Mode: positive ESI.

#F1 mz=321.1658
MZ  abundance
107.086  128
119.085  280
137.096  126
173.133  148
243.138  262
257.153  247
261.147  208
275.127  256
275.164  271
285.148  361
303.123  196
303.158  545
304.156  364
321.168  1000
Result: Low-mass fragments fit 119.085 C9H11+, 107.086 C8H11+. No confident formula. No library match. Retention time: 5.9 min.

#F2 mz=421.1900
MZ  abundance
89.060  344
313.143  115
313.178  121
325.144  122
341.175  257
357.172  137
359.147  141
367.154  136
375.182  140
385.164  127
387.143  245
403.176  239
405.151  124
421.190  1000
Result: Low-mass fragments fit 89.060 C4H9O2+. No confident formula. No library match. Retention time: 5.6 min.

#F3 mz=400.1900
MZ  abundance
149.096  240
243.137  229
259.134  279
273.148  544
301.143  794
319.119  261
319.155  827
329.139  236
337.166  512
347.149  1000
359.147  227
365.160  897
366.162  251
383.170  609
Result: Low-mass fragments fit 149.096 C10H13O+. No confident formula. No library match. Retention time: 6.0 min.

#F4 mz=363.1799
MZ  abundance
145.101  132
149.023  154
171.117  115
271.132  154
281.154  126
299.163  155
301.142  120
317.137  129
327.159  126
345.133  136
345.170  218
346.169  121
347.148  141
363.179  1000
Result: C20H27O6+; most likely C20H26O6 as [M+H]+. No structure assigned. Retention time: 5.8 min.
Peak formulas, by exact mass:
145.101 C11H13+
149.023 C8H5O3+
171.117 C13H15+ (C7H12O6 lost)
271.132 C17H19O3+ (C3H8O3 lost)
281.154 C19H21O2+ (CH6O4 lost)
299.163 C19H23O3+ (CH2O2 + H2O lost)
301.142 C18H21O4+ (C2H6O2 lost)
317.137 C18H21O5+ (C2H6O lost)
327.159 C20H23O4+ (2 H2O lost)
345.170 C20H25O5+ (H2O lost)
347.148 C19H23O6+ (CH4 lost)
363.179 C20H27O6+ precursor

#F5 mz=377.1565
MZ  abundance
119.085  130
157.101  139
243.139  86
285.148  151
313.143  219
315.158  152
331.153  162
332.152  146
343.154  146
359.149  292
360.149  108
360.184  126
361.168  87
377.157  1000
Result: Likely metal adduct ion. Retention time: 5.6 min.

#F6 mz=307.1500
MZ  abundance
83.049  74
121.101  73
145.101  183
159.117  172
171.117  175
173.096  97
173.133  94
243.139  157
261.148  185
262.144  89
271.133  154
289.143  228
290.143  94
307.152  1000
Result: Tentative composition C15H24NaO5+. Retention time: 5.7 min.
Peak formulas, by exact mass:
83.049 C5H7O+
121.101 C9H13+ (C6H11NaO5 lost)
145.101 C11H13+ (C4H11NaO5 lost)
159.117 C12H15+ (C3H9NaO5 lost)
171.117 C13H15+ (C2H9NaO5 lost)
173.096 C12H13O+ (C3H11NaO4 lost)
173.133 C13H17+ (C2H7NaO5 lost)
289.143 C15H22NaO4+ (H2O lost)
307.152 C15H24NaO5+ precursor

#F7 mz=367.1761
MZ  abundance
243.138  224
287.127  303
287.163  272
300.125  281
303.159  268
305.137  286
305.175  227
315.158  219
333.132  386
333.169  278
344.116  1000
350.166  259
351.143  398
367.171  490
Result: Tentative composition C19H27O7+. Another ion of the same compound would help confirm this. Retention time: 5.6 min.
Peak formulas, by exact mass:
243.138 C16H19O2+ (C3H8O5 lost)
287.127 C17H19O4+ (C2H8O3 lost)
287.163 C18H23O3+ (CH4O4 lost)
303.159 C18H23O4+ (CH2O2 + H2O lost)
305.137 C17H21O5+ (C2H6O2 lost)
305.175 C18H25O4+ (CH2O3 lost)
333.132 C18H21O6+ (CH6O lost)
351.143 C18H23O7+ (CH4 lost)
367.171 C19H27O7+ precursor

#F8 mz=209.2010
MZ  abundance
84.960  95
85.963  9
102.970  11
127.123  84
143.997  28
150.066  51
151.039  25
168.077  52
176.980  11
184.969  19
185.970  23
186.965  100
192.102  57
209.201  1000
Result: Tentative composition C13H25N2+. Retention time: 5.6 min.

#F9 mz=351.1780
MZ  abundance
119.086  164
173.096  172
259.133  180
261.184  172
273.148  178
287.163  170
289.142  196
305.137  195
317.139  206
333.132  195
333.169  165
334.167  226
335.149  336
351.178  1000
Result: C19H27O6+; most likely C19H26O6 as [M+H]+. No structure assigned. Retention time: 5.7 min.
Peak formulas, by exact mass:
119.086 C9H11+
173.096 C12H13O+ (C7H14O5 lost)
259.133 C16H19O3+ (C3H8O3 lost)
261.184 C17H25O2+ (C2H2O4 lost)
273.148 C17H21O3+ (C2H6O3 lost)
287.163 C18H23O3+ (CH2O2 + H2O lost)
289.142 C17H21O4+ (C2H6O2 lost)
305.137 C17H21O5+ (C2H6O lost)
317.139 C18H21O5+ (CH6O lost)
333.169 C19H25O5+ (H2O lost)
335.149 C18H23O6+ (CH4 lost)
351.178 C19H27O6+ precursor

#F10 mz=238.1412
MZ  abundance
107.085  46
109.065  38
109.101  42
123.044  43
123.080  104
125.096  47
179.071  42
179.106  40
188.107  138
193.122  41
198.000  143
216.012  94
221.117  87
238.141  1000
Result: Tentative composition C11H21NNaO3+. A better scan would help confirm this. Retention time: 5.9 min.

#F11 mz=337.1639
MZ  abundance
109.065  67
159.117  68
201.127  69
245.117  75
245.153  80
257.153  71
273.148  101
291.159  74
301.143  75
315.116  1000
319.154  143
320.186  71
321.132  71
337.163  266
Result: C18H25O6+; most likely C18H24O6 as [M+H]+. No structure assigned. Much of the strong signal is not assigned to this ion. Retention time: 5.9 min.

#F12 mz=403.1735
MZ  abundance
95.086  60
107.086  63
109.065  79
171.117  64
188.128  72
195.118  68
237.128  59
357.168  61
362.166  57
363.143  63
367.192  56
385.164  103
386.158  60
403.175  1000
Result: Tentative composition C22H27O7+. A better scan would help confirm this. Retention time: 6.0 min.
Peak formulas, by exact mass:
95.086 C7H11+
107.086 C8H11+
109.065 C7H9O+
171.117 C13H15+
195.118 C15H15+
237.128 C17H17O+ (C5H10O6 lost)
357.168 C21H25O5+ (CH2O2 lost)
363.143 C19H23O7+ (C3H4 lost)
385.164 C22H25O6+ (H2O lost)
403.175 C22H27O7+ precursor

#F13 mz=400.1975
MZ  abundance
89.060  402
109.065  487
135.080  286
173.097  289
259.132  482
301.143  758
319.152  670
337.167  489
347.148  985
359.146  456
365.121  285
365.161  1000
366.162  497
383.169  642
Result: Tentative composition C19H30NO8+. A better scan would help confirm this. Retention time: 5.6 min.
Peak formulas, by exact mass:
89.060 C4H9O2+
109.065 C7H9O+
135.080 C9H11O+
173.097 C12H13O+
259.132 C16H19O3+ (C3H11NO5 lost)
301.143 C18H21O4+ (CH9NO4 lost)
319.152 C18H23O5+ (CH7NO3 lost)
337.167 C18H25O6+ (CH5NO2 lost)
347.148 C19H23O6+ (2 H2O + NH3 lost)
365.161 C19H25O7+ (H2O + NH3 lost)
383.169 C19H27O8+ (NH3 lost)

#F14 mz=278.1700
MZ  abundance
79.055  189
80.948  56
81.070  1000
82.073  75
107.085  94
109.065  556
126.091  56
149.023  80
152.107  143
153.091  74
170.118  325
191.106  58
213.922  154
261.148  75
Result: Low-mass fragments fit 107.085 C8H11+, 81.070 C6H9+, 79.055 C6H7+. Candidate ion formulas, none certain: C11H24N3O5+, score 0.12. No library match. Retention time: 6.1 min.

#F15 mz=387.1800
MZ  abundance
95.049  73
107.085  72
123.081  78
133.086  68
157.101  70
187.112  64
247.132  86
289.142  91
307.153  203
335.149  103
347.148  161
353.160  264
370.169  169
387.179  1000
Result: Tentative composition C22H27O6+. A better scan would help confirm this. Retention time: 5.6 min.
Peak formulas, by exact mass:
95.049 C6H7O+
107.085 C8H11+
123.081 C8H11O+
157.101 C12H13+
187.112 C13H15O+
247.132 C15H19O3+ (C7H8O3 lost)
289.142 C17H21O4+ (C5H6O2 lost)
307.153 C17H23O5+ (C5H4O lost)
335.149 C18H23O6+ (C4H4 lost)
347.148 C19H23O6+ (C3H4 lost)
387.179 C22H27O6+ precursor

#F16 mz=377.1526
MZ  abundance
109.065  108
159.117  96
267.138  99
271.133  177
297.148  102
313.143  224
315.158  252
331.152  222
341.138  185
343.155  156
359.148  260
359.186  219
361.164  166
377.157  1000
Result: Low-mass fragments fit 159.117 C12H15+. No confident formula. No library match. Retention time: 5.9 min.

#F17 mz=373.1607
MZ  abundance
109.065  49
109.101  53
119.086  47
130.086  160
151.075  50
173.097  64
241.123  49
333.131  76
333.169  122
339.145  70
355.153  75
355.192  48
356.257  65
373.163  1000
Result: Tentative composition C19H26NaO6+. A better scan would help confirm this. Retention time: 5.9 min.
Peak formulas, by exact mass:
109.065 C7H9O+
109.101 C8H13+
119.086 C9H11+
151.075 C9H11O2+
173.097 C12H13O+
241.123 C16H17O2+ (C3H9NaO4 lost)
355.153 C19H24NaO5+ (H2O lost)
373.163 C19H26NaO6+ precursor

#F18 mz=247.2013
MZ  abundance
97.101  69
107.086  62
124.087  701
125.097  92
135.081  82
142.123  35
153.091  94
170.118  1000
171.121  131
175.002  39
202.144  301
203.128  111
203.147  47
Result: Tentative composition C12H27N2O3+. Retention time: 5.6 min.
Peak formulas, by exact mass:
97.101 C7H13+ (C5H14N2O3 lost)
107.086 C8H11+ (C4H16N2O3 lost)
135.081 C9H11O+ (C3H16N2O2 lost)
170.118 C9H16NO2+ (C3H11NO lost)
202.144 C10H20NO3+ (C2H7N lost)

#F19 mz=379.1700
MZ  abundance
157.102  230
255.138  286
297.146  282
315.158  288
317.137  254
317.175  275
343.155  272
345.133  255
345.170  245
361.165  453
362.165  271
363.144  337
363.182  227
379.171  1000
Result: Low-mass fragments fit 157.102 C12H13+. No confident formula. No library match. Retention time: 6.0 min.

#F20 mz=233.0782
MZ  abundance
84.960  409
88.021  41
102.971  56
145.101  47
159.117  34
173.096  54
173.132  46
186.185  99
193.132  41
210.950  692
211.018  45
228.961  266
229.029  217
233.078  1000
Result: Tentative composition C11H14NaO4+. A better scan would help confirm this. Much of the strong signal is not assigned to this ion. Retention time: 5.8 min.

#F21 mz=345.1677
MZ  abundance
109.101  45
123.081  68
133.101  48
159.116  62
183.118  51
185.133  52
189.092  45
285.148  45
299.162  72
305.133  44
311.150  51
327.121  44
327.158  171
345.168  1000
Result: Tentative composition C20H25O5+. A better scan would help confirm this. Retention time: 6.0 min.
Peak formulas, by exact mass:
109.101 C8H13+
123.081 C8H11O+
133.101 C10H13+
159.116 C12H15+ (C8H10O5 lost)
183.118 C14H15+ (C6H10O5 lost)
185.133 C14H17+ (C6H8O5 lost)
189.092 C12H13O2+ (C8H12O3 lost)
285.148 C18H21O3+ (C2H4O2 lost)
299.162 C19H23O3+ (CH2O2 lost)
327.158 C20H23O4+ (H2O lost)
345.168 C20H25O5+ precursor
Candidates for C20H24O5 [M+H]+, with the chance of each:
0.06 CC(C)C12CC34CC(O3)C3C5=C(CCC3(C)C43OC3C1O2)C(=O)OC5
0.04 CC(C)C1CC2OC23C2(C)CCC4=C(COC4=O)C2CC2OC23C1=O
0.90 something else

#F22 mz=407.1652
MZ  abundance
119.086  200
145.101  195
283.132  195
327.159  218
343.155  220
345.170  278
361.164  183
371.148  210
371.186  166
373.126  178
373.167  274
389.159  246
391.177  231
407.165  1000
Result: Tentative composition C19H28NaO8+. A better scan would help confirm this. Retention time: 5.7 min.
Peak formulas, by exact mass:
119.086 C9H11+
145.101 C11H13+
327.159 C18H24NaO4+ (CH4O4 lost)
361.164 C18H26NaO6+ (CH2O2 lost)
389.159 C19H26NaO7+ (H2O lost)
407.165 C19H28NaO8+ precursor

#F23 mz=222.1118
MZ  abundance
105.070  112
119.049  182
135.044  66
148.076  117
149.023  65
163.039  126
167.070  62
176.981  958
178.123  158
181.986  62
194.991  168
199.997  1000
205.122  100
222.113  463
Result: The ion is C12H16NO3+. A better scan would help confirm this. Much of the strong signal is not assigned to this ion. Retention time: 5.8 min.

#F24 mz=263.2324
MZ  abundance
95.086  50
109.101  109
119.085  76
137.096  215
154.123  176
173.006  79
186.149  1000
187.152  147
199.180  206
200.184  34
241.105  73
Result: Candidate ion formulas, none certain: C13H31N2O3+, score 0.10. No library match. Retention time: 5.8 min.

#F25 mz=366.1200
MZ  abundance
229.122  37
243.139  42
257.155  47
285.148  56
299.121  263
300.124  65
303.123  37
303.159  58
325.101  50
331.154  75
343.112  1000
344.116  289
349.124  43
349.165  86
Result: Likely metal adduct ion. Retention time: 5.6 min.

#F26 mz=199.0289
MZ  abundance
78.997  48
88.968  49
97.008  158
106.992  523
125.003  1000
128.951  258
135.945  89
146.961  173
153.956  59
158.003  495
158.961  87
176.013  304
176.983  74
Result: Likely inorganic or metal-containing ion. A better scan would help confirm this. Retention time: 5.6 min.

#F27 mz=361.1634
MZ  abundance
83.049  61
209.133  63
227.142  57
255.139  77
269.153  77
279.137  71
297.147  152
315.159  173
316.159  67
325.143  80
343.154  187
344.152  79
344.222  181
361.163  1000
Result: C20H25O6+; most likely C20H24O6 as [M+H]+. No structure assigned. Retention time: 5.8 min.
Peak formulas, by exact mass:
83.049 C5H7O+
209.133 C16H17+ (C4H8O6 lost)
227.142 C16H19O+ (C4H6O5 lost)
255.139 C17H19O2+ (C3H6O4 lost)
269.153 C18H21O2+ (C2H4O4 lost)
279.137 C19H19O2+ (CH6O4 lost)
297.147 C19H21O3+ (CH2O2 + H2O lost)
315.159 C19H23O4+ (CH2O2 lost)
325.143 C20H21O4+ (2 H2O lost)
343.154 C20H23O5+ (H2O lost)
361.163 C20H25O6+ precursor

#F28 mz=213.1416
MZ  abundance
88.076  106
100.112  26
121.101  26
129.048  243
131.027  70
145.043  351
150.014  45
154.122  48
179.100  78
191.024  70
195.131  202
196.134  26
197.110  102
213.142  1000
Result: Precursor loses H2O to 195.131. Low-mass fragments fit 121.101 C9H13+, 100.112 C6H14N+. No confident formula. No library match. Retention time: 5.7 min.

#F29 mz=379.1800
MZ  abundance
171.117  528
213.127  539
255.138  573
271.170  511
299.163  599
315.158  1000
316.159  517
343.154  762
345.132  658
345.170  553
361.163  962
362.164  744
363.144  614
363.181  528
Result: Low-mass fragments fit 171.117 C13H15+. No confident formula. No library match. Retention time: 5.8 min.

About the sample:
Source given for the study: environmental samples
Acquired on: Q Exactive
Preparation in this study: Seawater extracted on PPL solid-phase cartridges, eluted with methanol; LC-MS/MS in positive mode on a Q Exactive.
Sample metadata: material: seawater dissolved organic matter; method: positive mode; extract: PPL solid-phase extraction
Dataset: Marine DOM Hawaii K-Bay Survey
